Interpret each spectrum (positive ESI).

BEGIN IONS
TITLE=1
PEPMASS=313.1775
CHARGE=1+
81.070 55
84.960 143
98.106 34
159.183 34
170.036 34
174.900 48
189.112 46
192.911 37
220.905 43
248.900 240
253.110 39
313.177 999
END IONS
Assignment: Tentative composition C18H26NaO3+. This ion alone may not settle the call. tR 5.4 min.

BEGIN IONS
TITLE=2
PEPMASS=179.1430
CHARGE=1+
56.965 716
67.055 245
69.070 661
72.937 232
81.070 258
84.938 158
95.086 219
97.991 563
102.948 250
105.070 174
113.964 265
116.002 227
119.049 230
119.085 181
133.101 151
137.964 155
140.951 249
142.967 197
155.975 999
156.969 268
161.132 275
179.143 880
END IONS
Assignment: Ion formula C12H19O+; adduct and structure open. tR 5.4 min.

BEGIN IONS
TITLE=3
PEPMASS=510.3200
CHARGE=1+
60.081 37
86.097 208 C5H12N+
103.106 18
104.107 999 C5H14NO+
125.000 66 C2H6O4P+
175.069 19
184.073 877 C5H15NO4P+
492.309 32
510.318 86 precursor
END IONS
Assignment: A weak lead: LPC 16:1;O, C24H48NO8P, [M+H]+. tR 5.4 min.

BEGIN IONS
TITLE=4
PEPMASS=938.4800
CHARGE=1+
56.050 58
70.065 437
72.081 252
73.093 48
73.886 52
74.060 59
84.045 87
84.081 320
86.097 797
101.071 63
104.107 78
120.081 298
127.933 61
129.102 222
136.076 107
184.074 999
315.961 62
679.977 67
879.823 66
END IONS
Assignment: Low-mass fragments fit 136.076 C8H10NO+, 129.102 C6H13N2O+, 120.081 C8H10N+, 104.107 C5H14NO+, 101.071 C4H9N2O+, 86.097 C5H12N+, 84.081 C5H10N+, 84.045 C4H6NO+, 74.060 C3H8NO+, 72.081 C4H10N+, 70.065 C4H8N+, 56.050 C3H6N+. Possible markers: 120.081 (phenylalanine immonium), 84.081 (lysine or pipecolate immonium), 70.065 (proline immonium). No confident formula. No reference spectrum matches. tR 5.5 min.

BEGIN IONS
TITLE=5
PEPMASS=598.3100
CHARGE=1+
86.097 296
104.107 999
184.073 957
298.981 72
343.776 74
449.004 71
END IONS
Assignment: Low-mass fragments fit 104.107 C5H14NO+, 86.097 C5H12N+. Possible markers: 104.107 (choline). Ranked ion formulas (unconfirmed): C30H45N3NaO8+ 0.24. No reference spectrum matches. tR 5.5 min.

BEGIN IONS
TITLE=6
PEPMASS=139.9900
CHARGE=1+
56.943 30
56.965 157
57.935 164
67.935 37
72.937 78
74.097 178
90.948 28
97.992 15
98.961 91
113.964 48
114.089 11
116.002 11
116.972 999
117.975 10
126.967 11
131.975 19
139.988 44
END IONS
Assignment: Reads as inorganic or metal-containing ion. tR 5.5 min.

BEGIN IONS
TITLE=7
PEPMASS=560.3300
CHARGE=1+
86.096 240 C5H12N+
88.899 32
104.107 999 C5H14NO+
184.074 629
278.320 40
321.240 39
501.261 75 C23H43NaO8P+ (C3H9N lost)
END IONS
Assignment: Likely the lipid LPC 18:1;O (C26H52NO8P, [M+Na]+). This ion alone may not settle the call. tR 5.6 min.

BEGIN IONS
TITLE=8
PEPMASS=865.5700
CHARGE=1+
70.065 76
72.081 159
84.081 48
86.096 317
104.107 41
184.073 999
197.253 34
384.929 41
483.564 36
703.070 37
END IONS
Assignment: Low-mass fragments fit 86.096 C5H12N+, 72.081 C4H10N+, 70.065 C4H8N+. No confident formula. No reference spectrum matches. tR 5.6 min.

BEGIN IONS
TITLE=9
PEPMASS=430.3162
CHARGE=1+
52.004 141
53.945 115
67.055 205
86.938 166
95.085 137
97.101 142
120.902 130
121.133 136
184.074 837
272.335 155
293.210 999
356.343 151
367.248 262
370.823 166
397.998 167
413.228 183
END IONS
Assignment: Low-mass fragments fit 97.101 C7H13+, 95.085 C7H11+, 67.055 C5H7+. No confident formula. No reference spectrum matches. tR 5.6 min.

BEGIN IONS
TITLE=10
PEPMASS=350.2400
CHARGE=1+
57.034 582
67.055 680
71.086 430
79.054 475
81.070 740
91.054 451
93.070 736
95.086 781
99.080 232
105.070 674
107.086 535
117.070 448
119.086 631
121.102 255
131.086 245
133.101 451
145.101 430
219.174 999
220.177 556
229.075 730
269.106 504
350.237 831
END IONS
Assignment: Ion formula C21H33O4+; adduct and structure open. What was isolated is the M+1 isotope of that ion. tR 5.7 min.

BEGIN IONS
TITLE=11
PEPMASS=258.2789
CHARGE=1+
57.070 31
58.066 29
71.086 23
86.097 75 C5H12N+
95.086 30
104.107 999 C5H14NO+
105.070 67
105.110 55
107.085 22
125.000 88
145.101 34
147.117 32
157.101 33
159.116 54
161.133 31
171.118 25
173.132 26
184.074 60
185.133 30
240.269 28
241.195 75
258.279 671 precursor
END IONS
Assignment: C16H36NO+; most likely C16H35NO as [M+H]+. No structure assigned. tR 5.7 min.

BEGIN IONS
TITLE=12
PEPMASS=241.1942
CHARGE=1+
67.055 224 C5H7+
71.049 999
79.054 60 C6H7+
81.070 505 C6H9+
91.054 59 C7H7+
93.070 288 C7H9+
95.086 180 C7H11+
107.086 60 C8H11+
117.070 185 C9H9+
121.102 60 C9H13+
131.086 214 C10H11+
133.101 73 C10H13+
135.117 225 C10H15+
143.086 83 C11H11+ (C7H14 lost)
149.133 83 C11H17+ (C7H8 lost)
159.117 301 C12H15+ (C6H10 lost)
171.117 90 C13H15+ (C5H10 lost)
177.127 68
185.133 199 C14H17+ (C4H8 lost)
199.149 82 C15H19+ (C3H6 lost)
208.884 67
241.196 583 precursor
END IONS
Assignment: Tentative composition C18H25+. tR 5.7 min.

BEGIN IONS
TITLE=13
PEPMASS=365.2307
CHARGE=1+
55.055 18 C4H7+
67.055 39 C5H7+
69.070 15 C5H9+
71.086 22 C5H11+
79.054 19 C6H7+
85.065 100 C5H9O+
91.054 16 C7H7+
93.070 16 C7H9+
95.049 42 C6H7O+
95.085 16 C7H11+
99.081 19 C6H11O+
105.070 19 C8H9+
115.075 15 C6H11O2+
123.081 23 C8H11O+
125.096 19 C8H13O+
127.075 59 C7H11O2+
149.096 37 C10H13O+
177.091 46 C11H13O2+
253.143 15 C14H21O4+
265.141 20
347.220 15
365.230 999 precursor
END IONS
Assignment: Tentative composition C21H33O5+. This ion alone may not settle the call. tR 5.8 min.

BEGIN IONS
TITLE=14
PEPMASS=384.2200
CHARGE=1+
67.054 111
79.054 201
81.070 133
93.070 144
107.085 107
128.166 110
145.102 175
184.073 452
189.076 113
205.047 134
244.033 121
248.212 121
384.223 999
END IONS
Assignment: Low-mass fragments fit 107.085 C8H11+, 93.070 C7H9+, 81.070 C6H9+, 79.054 C6H7+, 67.054 C5H7+. No confident formula. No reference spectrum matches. tR 5.9 min.

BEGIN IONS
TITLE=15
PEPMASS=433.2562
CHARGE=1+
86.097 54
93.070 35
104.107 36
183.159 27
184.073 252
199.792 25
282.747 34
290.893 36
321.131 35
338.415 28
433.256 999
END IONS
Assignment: Low-mass fragments fit 104.107 C5H14NO+, 93.070 C7H9+, 86.097 C5H12N+. No confident formula. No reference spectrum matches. tR 5.9 min.

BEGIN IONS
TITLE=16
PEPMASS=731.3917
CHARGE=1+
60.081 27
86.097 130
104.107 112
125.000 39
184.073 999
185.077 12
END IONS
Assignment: Low-mass fragments fit 104.107 C5H14NO+, 86.097 C5H12N+. No confident formula. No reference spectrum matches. tR 6.0 min.

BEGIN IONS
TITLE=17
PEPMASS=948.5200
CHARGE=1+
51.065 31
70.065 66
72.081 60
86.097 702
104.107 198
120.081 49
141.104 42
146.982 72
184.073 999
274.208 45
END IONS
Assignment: Low-mass fragments fit 104.107 C5H14NO+, 86.097 C5H12N+, 72.081 C4H10N+, 70.065 C4H8N+. Possible markers: 104.107 (choline). No confident formula. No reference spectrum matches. tR 6.0 min.

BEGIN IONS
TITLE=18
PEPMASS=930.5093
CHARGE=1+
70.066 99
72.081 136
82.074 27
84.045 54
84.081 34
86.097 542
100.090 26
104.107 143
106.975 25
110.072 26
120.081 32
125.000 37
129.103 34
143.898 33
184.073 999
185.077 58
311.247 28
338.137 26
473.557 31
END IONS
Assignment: Low-mass fragments fit 104.107 C5H14NO+, 86.097 C5H12N+, 84.045 C4H6NO+, 72.081 C4H10N+, 70.066 C4H8N+. No confident formula. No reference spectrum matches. tR 6.1 min.

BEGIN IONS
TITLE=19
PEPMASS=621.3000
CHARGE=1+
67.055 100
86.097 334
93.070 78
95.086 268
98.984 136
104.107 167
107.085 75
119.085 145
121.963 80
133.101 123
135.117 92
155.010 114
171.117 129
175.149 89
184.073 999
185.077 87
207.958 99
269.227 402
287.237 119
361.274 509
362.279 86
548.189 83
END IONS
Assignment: Low-mass fragments fit 171.117 C13H15+, 135.117 C10H15+, 133.101 C10H13+, 119.085 C9H11+, 107.085 C8H11+, 104.107 C5H14NO+, 95.086 C7H11+, 93.070 C7H9+, 86.097 C5H12N+, 67.055 C5H7+. Possible markers: 104.107 (choline). No confident formula. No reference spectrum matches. tR 6.1 min.

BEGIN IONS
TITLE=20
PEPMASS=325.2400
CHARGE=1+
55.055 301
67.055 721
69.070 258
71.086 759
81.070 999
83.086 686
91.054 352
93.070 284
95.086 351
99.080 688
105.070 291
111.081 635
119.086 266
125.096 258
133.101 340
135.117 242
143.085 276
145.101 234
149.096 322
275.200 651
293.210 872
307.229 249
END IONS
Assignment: Precursor loses H2O to 307.229. Low-mass fragments fit 135.117 C10H15+, 133.101 C10H13+, 125.096 C8H13O+, 119.086 C9H11+, 111.081 C7H11O+, 105.070 C8H9+, 99.080 C6H11O+, 95.086 C7H11+, 93.070 C7H9+, 91.054 C7H7+, 83.086 C6H11+, 81.070 C6H9+, 71.086 C5H11+, 69.070 C5H9+, 67.055 C5H7+, 55.055 C4H7+. Possible markers: 91.054 (benzyl or tropylium). No confident formula. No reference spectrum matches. tR 6.1 min.

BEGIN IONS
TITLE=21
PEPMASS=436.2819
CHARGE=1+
57.070 90 C4H9+
69.070 60 C5H9+
71.086 88 C5H11+
81.070 130 C6H9+
83.086 67 C6H11+
86.097 103 C5H12N+
95.086 99 C7H11+
104.107 59 C5H14NO+
109.102 64 C8H13+
155.011 812 C3H8O5P+
168.193 55
184.074 999 C5H15NO4P+
239.236 79 C16H31O+
267.292 52
282.279 434 C18H36NO+
360.966 57
393.238 102
436.278 237 precursor
END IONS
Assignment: A weak lead: LPE 16:0, C21H44NO7P, [M+H-H2O]+. tR 6.2 min.

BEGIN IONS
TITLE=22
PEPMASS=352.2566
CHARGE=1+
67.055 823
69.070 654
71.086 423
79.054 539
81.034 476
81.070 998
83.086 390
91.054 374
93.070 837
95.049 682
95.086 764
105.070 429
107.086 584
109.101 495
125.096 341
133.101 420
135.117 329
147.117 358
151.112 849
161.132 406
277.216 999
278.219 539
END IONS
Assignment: Low-mass fragments fit 151.112 C10H15O+, 147.117 C11H15+, 135.117 C10H15+, 133.101 C10H13+, 125.096 C8H13O+, 109.101 C8H13+, 107.086 C8H11+, 105.070 C8H9+, 95.086 C7H11+, 95.049 C6H7O+, 93.070 C7H9+, 91.054 C7H7+, 83.086 C6H11+, 81.070 C6H9+, 81.034 C5H5O+, 79.054 C6H7+, 71.086 C5H11+, 69.070 C5H9+, 67.055 C5H7+. Possible markers: 91.054 (benzyl or tropylium). No confident formula. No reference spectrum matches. tR 6.3 min.

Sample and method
Source: Mus musculus
Acquired on: Q Exactive
Study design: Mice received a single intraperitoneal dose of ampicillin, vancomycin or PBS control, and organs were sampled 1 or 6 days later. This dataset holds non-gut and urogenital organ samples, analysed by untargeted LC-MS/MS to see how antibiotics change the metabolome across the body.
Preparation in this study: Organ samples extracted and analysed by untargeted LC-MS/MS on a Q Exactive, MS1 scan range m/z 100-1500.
Material: heart
Sex: female
Study: ABX 3D Mouse Plates 22-28
